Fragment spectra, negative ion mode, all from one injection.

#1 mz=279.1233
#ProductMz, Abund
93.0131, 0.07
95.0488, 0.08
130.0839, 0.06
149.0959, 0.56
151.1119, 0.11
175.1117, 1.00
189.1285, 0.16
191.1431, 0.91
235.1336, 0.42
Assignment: Ion C15H19O5-, likely [M-H]- of C15H20O5; structure open.

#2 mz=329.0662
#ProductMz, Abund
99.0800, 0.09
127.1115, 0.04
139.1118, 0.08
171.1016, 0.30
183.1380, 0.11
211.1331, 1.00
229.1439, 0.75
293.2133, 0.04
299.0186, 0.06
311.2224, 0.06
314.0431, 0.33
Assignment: Ion C17H13O7-, likely [M-H]- of C17H14O7; structure open.

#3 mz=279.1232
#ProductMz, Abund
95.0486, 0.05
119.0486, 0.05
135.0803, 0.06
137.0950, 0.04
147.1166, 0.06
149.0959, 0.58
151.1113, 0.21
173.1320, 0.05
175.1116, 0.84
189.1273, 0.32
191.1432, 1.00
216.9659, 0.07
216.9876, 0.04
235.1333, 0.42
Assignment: Ion C15H19O5-, likely [M-H]- of C15H20O5; structure open.

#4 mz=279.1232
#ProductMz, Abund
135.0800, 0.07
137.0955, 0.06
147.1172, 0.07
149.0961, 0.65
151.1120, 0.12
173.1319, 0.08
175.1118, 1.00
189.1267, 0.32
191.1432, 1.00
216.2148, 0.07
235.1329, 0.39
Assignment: Ion C15H19O5-, likely [M-H]- of C15H20O5; structure open.

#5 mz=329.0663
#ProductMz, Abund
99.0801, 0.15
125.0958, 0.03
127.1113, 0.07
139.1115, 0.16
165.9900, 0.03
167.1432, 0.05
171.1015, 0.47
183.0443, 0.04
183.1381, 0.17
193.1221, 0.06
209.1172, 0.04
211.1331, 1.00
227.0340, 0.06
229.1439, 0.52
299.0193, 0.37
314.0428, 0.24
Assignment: Ion C17H13O7-, likely [M-H]- of C17H14O7; structure open. Some main peaks are unassigned, so the spectrum may be mixed.

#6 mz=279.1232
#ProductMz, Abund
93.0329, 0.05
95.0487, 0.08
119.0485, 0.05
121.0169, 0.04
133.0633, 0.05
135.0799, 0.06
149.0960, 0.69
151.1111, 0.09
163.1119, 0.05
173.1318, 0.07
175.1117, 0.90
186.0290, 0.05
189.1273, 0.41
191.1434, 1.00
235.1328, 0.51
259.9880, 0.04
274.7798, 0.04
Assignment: Ion C15H19O5-, likely [M-H]- of C15H20O5; structure open.

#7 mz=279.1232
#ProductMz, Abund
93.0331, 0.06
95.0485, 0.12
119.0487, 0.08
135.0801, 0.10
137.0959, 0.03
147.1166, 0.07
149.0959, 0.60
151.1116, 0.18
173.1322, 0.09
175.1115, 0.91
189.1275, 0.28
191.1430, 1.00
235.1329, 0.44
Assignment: Ion C15H19O5-, likely [M-H]- of C15H20O5; structure open.

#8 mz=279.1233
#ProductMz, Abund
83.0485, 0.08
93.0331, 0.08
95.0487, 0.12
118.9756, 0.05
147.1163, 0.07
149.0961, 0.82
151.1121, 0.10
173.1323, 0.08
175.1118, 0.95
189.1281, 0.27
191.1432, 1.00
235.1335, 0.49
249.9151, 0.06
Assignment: Ion C15H19O5-, likely [M-H]- of C15H20O5; structure open.
